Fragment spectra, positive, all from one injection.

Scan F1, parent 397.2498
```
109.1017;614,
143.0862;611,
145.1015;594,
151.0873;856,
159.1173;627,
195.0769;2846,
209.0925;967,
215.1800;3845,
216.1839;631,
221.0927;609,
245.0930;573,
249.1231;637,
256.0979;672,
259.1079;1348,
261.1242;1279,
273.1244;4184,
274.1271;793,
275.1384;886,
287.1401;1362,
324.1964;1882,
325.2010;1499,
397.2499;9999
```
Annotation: Tentative composition C24H33N2O3+. It comes off at 6.7 min.
Annotated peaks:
- 397.2499 precursor
- 324.1964 C21H26NO2+ (loss of C3H7NO)
- 287.1401 C16H19N2O3+
- 273.1244 C15H17N2O3+
- 261.1242 C14H17N2O3+
- 259.1079 C14H15N2O3+
- 256.0979 C15H14NO3+
- 249.1231 C13H17N2O3+
- 245.0930 C13H13N2O3+
- 221.0927 C11H13N2O3+
- 215.1800 C16H23+
- 209.0925 C10H13N2O3+
- 195.0769 C9H11N2O3+
- 159.1173 C12H15+
- 151.0873 C8H11N2O+
- 145.1015 C11H13+
- 143.0862 C11H11+
- 109.1017 C8H13+

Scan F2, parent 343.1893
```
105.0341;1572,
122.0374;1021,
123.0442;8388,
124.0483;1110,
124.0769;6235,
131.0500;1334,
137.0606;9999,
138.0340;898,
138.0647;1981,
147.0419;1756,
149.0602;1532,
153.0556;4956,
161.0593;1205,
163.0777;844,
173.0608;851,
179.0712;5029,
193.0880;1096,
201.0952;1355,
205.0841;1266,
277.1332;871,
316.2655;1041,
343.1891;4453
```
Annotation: Tentative composition C19H28NaO4+. It comes off at 6.9 min.
Annotated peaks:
- 343.1891 precursor
- 205.0841 C10H14NaO3+
- 179.0712 C10H11O3+
- 173.0608 C11H9O2+
- 161.0593 C10H9O2+
- 153.0556 C8H9O3+
- 149.0602 C9H9O2+
- 147.0419 C7H8NaO2+
- 131.0500 C9H7O+
- 123.0442 C7H7O2+
- 122.0374 C7H6O2+•
- 105.0341 C7H5O+

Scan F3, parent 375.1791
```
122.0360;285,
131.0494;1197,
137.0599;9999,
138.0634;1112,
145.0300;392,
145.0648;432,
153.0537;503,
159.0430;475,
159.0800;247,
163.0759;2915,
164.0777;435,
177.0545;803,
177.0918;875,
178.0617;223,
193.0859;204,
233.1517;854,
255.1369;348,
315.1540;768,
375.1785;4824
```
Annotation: Likely Hexahydrocurcumin, COc1cc(CCC(=O)CC(O)CCc2ccc(O)c(OC)c2)ccc1O or a close isomer (C21H26O6, [M+H]+). Likely class: Diarylheptanoids. It comes off at 6.4 min.
Annotated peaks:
- 375.1785 precursor
- 177.0918 C11H13O2+
- 177.0545 C10H9O3+
- 163.0759 C10H11O2+
- 145.0648 C10H9O+
- 131.0494 C9H7O+
Candidates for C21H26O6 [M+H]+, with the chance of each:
- Hexahydrocurcumin, COc1cc(CCC(=O)CC(O)CCc2ccc(O)c(OC)c2)ccc1O (0.26)
- COc1cc(CCC(=O)CC(O)CCc2ccc(O)c(CO)c2)ccc1O (0.03)
- other (0.71)

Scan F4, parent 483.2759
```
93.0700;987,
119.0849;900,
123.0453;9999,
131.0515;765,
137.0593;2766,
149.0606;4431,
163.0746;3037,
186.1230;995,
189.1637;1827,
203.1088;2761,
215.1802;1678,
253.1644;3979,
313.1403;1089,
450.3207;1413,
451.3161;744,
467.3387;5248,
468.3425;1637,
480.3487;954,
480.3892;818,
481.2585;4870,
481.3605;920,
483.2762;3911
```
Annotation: Fragments with one fitting formula: 93.0700 C7H9+. It comes off at 6.9 min.

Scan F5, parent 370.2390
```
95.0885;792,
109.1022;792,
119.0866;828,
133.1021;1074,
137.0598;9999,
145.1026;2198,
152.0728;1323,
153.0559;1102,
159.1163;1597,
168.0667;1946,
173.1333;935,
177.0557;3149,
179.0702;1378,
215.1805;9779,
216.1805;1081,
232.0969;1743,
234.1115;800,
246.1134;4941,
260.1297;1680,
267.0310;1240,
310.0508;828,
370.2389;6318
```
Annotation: Tentative composition C23H32NO3+. It comes off at 6.6 min.
Annotated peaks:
- 370.2389 precursor
- 260.1297 C15H18NO3+
- 246.1134 C14H16NO3+
- 232.0969 C13H14NO3+
- 215.1805 C16H23+
- 179.0702 C10H11O3+
- 177.0557 C10H9O3+
- 173.1333 C13H17+
- 168.0667 C8H10NO3+
- 159.1163 C12H15+
- 153.0559 C8H9O3+
- 145.1026 C11H13+
- 133.1021 C10H13+
- 119.0866 C9H11+
- 109.1022 C8H13+

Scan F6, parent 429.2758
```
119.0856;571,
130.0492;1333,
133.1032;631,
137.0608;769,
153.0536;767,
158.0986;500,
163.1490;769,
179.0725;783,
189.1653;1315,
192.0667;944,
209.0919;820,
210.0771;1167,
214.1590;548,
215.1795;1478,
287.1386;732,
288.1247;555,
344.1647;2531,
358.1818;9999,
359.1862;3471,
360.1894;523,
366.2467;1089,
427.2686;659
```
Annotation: Tentative composition C25H37N2O4+. This ion alone may not settle the call. Much of the strong signal is not assigned to this ion. It comes off at 6.6 min.

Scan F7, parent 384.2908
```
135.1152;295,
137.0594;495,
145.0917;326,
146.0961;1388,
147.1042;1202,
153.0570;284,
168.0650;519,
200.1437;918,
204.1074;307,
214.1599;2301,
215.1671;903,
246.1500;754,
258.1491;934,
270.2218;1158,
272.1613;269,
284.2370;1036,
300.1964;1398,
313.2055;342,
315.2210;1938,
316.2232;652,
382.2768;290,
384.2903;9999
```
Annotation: Tentative formulas, best first: C25H38NO2+ (75% of fragment height). Top candidate: [M+H]+ of C25H37NO2. Assuming C25H38NO2+: assigned ions: 300.1964 C19H26NO2+, 284.2370 C20H30N+, 270.2218 C19H28N+, 258.1491 C16H20NO2+, 246.1500 C15H20NO2+, 214.1599 C15H20N+, 200.1437 C14H18N+, 146.0961 C10H12N+. It comes off at 6.4 min.

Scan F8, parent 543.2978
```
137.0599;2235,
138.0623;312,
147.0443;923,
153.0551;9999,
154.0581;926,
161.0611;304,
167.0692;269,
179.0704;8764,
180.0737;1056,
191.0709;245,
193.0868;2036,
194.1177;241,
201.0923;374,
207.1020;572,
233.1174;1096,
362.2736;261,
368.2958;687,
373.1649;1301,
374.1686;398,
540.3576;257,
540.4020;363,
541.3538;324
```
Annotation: Fragments with one fitting formula: 153.0551 C8H9O3+. It comes off at 6.9 min.

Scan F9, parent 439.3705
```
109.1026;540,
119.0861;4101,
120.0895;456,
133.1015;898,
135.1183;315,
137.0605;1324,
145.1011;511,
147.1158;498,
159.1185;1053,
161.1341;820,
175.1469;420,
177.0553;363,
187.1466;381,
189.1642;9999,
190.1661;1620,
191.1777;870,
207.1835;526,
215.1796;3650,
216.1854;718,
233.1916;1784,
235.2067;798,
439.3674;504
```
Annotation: Tentative formulas, best first: C29H47N2O+ (50% of fragment height). Fragments with one fitting formula: 145.1011 C11H13+, 133.1015 C10H13+, 119.0861 C9H11+. It comes off at 6.9 min.

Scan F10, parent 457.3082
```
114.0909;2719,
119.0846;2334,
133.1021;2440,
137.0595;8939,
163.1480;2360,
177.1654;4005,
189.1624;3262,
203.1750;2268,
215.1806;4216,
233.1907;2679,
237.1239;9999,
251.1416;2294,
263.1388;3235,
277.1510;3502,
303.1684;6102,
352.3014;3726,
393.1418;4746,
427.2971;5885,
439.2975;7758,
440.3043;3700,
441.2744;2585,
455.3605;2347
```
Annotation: Tentative formulas, best first: C27H41N2O4+ (67% of fragment height). Top candidate: [M+H]+ of C27H40N2O4. Assuming C27H41N2O4+: assigned ions: 441.2744 C26H37N2O4+, 439.2975 C27H39N2O3+, 427.2971 C26H39N2O3+, 352.3014 C25H38N+, 263.1388 C14H19N2O3+, 237.1239 C12H17N2O3+, 233.1907 C16H25O+, 215.1806 C16H23+, 203.1750 C10H23N2O2+, 163.1480 C12H19+, 133.1021 C10H13+, 114.0909 C6H12NO+. Neutral losses: H2O to 439.2975, CH2O to 427.2971. It comes off at 6.9 min.

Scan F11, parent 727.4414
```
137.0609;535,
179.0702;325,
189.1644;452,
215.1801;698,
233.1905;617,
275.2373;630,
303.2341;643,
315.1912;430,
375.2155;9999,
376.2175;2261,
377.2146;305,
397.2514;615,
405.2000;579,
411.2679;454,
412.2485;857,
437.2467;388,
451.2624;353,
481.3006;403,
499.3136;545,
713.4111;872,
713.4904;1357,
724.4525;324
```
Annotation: Tentative composition C40H64NaO10+. It comes off at 6.7 min.
Annotated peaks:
- 481.3006 C23H45O10+
- 375.2155 C20H32NaO5+
- 303.2341 C20H31O2+
- 275.2373 C19H31O+
- 233.1905 C16H25O+
- 215.1801 C16H23+
- 189.1644 C14H21+

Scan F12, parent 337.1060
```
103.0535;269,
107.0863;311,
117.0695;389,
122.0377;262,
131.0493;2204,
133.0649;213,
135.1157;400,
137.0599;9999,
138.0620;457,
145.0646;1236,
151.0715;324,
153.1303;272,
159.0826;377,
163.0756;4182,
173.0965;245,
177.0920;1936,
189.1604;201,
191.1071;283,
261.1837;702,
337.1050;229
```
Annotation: [M+Na]+ of C18H18O5, probably Diethylene glycol dibenzoate, O=C(OCCOCCOC(=O)c1ccccc1)c1ccccc1. This ion alone may not settle the call. It comes off at 6.4 min.
Annotated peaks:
- 337.1050 precursor
- 177.0920 C11H13O2+
- 163.0756 C10H11O2+
- 145.0646 C10H9O+
- 131.0493 C9H7O+

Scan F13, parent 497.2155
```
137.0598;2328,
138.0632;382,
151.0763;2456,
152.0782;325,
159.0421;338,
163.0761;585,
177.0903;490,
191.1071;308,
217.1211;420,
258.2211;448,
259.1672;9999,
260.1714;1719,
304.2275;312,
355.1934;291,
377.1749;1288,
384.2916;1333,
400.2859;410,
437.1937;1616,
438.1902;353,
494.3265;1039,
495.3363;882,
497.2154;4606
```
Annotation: Tentative composition C26H34NaO8+. It comes off at 6.4 min.
Annotated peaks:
- 497.2154 precursor
- 437.1937 C24H30NaO6+ (loss of C2H4O2)
- 259.1672 C15H24NaO2+
- 217.1211 C12H18NaO2+
- 163.0761 C10H11O2+
- 151.0763 C9H11O2+

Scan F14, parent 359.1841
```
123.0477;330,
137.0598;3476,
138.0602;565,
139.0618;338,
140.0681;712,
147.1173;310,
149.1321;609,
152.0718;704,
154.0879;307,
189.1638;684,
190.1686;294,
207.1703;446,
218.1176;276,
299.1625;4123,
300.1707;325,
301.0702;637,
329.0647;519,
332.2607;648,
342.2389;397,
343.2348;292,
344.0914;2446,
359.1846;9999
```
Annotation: C19H28NaO5+; most likely C19H28O5 as [M+Na]+. No structure assigned. It comes off at 6.6 min.
Annotated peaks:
- 359.1846 precursor
- 299.1625 C17H24NaO3+ (loss of C2H4O2)
- 189.1638 C14H21+
- 149.1321 C11H17+
- 147.1173 C11H15+

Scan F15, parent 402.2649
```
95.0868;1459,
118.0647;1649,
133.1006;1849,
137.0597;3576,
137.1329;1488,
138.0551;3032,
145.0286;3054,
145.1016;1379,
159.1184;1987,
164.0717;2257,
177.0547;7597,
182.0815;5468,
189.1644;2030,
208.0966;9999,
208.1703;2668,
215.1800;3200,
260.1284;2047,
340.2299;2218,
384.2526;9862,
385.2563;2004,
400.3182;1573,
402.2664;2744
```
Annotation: C24H36NO4+; most likely C24H35NO4 as [M+H]+. No structure assigned. It comes off at 6.7 min.
Annotated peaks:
- 402.2664 precursor
- 260.1284 C15H18NO3+
- 215.1800 C16H23+
- 208.1703 C13H22NO+
- 208.0966 C11H14NO3+
- 189.1644 C14H21+
- 182.0815 C9H12NO3+
- 177.0547 C10H9O3+
- 164.0717 C9H10NO2+
- 145.1016 C11H13+
- 145.0286 C9H5O2+
- 138.0551 C7H8NO2+
- 137.1329 C10H17+
- 133.1006 C10H13+
- 118.0647 C8H8N+
- 95.0868 C7H11+
Candidates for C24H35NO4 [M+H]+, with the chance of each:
- CC(C)=CCCC(C)=CCCC(C)=CC(=O)N(C)CC(O)c1ccc(O)c(O)c1 (0.07)
- COc1cc(C=CC(=O)CC(=O)CCCC2(CC(C)CN)CCCC2)ccc1O (in silico) (0.04)
- other (0.89)

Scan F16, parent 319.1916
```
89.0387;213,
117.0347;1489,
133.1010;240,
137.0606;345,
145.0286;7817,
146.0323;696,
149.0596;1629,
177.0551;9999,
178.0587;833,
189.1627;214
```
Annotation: Tentatively CCCCCCCC(O)=CC(=O)C=Cc1ccc(O)c(OC)c1 or a related isomer (C19H26O4, [M+H]+). It comes off at 6.8 min.
Annotated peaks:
- 177.0551 C10H9O3+
- 149.0596 C9H9O2+
- 145.0286 C9H5O2+
- 117.0347 C8H5O+
Candidates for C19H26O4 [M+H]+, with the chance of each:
- CCCCCCCC(O)=CC(=O)C=Cc1ccc(O)c(OC)c1 (0.25)
- other (0.75)

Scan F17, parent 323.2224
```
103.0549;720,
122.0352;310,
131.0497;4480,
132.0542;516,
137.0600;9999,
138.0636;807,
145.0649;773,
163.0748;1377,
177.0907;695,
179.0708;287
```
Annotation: [M+H]+ of C19H30O4; best candidate, uncertain: 8-Gingerol, CCCCCCCC(O)CC(=O)CCc1ccc(O)c(OC)c1. It comes off at 6.6 min.
Annotated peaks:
- 177.0907 C11H13O2+
- 145.0649 C10H9O+
- 131.0497 C9H7O+
- 103.0549 C8H7+
Candidates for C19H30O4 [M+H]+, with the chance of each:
- 8-Gingerol, CCCCCCCC(O)CC(=O)CCc1ccc(O)c(OC)c1 (0.50)
- 5-hydroxy-1-(3-hydroxy-4-methoxyphenyl)dodecan-3-one, CCCCCCCC(O)CC(=O)CCc1ccc(OC)c(O)c1 (0.03)
- 4-hydroxy-1-(4-hydroxy-3-methoxyphenyl)dodecan-3-one, CCCCCCCCC(O)C(=O)CCc1ccc(O)c(OC)c1 (0.03)
- other (0.44)

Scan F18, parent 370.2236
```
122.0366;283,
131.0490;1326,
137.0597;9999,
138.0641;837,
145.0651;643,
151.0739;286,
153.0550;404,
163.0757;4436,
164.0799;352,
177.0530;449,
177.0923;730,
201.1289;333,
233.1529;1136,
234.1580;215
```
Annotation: [M+NH4]+ of C19H28O6; best candidate, uncertain: [4]-Gingerdiol 3,5-diacetate, CCCC(CC(CCc1ccc(O)c(OC)c1)OC(C)=O)OC(C)=O. Likely class: Phenols. It comes off at 6.4 min.
Annotated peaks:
- 177.0923 C11H13O2+
- 163.0757 C10H11O2+
- 153.0550 C8H9O3+
- 145.0651 C10H9O+
- 131.0490 C9H7O+
Candidates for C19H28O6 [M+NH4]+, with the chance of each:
- [4]-Gingerdiol 3,5-diacetate, CCCC(CC(CCc1ccc(O)c(OC)c1)OC(C)=O)OC(C)=O (0.54)
- CCCC(CC(CCc1ccc(OC)c(O)c1)OC(C)=O)OC(C)=O (0.13)
- other (0.33)

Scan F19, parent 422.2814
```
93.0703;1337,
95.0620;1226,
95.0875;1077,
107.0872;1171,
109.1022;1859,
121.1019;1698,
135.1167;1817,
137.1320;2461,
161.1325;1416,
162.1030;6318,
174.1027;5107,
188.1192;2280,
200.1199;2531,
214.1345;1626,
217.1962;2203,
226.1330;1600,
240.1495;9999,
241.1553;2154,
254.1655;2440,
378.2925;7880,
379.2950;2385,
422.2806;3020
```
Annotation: Tentative composition C26H36N3O2+. It comes off at 6.5 min.
Annotated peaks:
- 422.2806 precursor
- 378.2925 C25H36N3+ (loss of CO2)
- 254.1655 C16H20N3+
- 240.1495 C15H18N3+
- 217.1962 C16H25+
- 214.1345 C13H16N3+
- 200.1199 C14H16O+•
- 188.1192 C11H14N3+
- 174.1027 C10H12N3+
- 162.1030 C9H12N3+
- 161.1325 C12H17+
- 137.1320 C10H17+
- 135.1167 C10H15+
- 121.1019 C9H13+
- 109.1022 C8H13+
- 93.0703 C7H9+

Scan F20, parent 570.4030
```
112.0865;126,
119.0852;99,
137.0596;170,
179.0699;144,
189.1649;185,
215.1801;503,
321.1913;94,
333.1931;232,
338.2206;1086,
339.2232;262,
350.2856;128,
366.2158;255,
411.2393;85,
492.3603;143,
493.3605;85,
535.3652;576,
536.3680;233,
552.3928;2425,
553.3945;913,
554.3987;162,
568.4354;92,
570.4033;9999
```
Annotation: Tentative composition C32H52N5O4+. It comes off at 6.9 min.
Annotated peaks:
- 570.4033 precursor
- 552.3928 C32H50N5O3+ (loss of H2O)
- 535.3652 C32H47N4O3+ (loss of H2O + NH3)
- 492.3603 C31H46N3O2+ (loss of CH6N2O2)
- 366.2158 C17H28N5O4+
- 350.2856 C25H36N+
- 338.2206 C16H28N5O3+
- 333.1931 C17H25N4O3+
- 215.1801 C16H23+
- 189.1649 C14H21+
- 179.0699 C10H11O3+
- 119.0852 C9H11+
- 112.0865 C5H10N3+

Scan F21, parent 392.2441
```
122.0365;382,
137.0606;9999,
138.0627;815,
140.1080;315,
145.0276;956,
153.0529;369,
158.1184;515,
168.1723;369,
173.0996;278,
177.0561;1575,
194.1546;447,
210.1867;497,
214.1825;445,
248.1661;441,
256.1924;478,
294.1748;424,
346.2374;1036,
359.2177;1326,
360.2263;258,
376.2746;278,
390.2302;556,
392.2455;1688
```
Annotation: C22H34NO5+; most likely C22H33NO5 as [M+H]+. No structure assigned. It comes off at 6.4 min.
Annotated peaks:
- 392.2455 precursor
- 346.2374 C21H32NO3+ (loss of CH2O2)
- 256.1924 C14H26NO3+
- 248.1661 C15H22NO2+
- 210.1867 C13H24NO+
- 194.1546 C12H20NO+
- 177.0561 C10H9O3+
- 158.1184 C8H16NO2+

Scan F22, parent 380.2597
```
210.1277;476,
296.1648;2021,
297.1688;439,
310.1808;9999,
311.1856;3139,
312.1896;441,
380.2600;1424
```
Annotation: Tentative composition C25H34NO2+. It comes off at 6.4 min.
Annotated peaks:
- 380.2600 precursor
- 310.1808 C20H24NO2+ (loss of C5H10)
- 296.1648 C19H22NO2+ (loss of C6H12)
- 210.1277 C15H16N+

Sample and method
Source given for the study: food metagenome
Instrument: maXis
Preparation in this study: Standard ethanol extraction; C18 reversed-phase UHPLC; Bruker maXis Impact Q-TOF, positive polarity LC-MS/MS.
Run details: extract: ethanol; method: C18 RP-UHPLC, positive mode LC-MS/MS, Bruker maXis Impact; material: raw ginger
Project: GFOP - Food - Plate2 fruit vegetable
Repository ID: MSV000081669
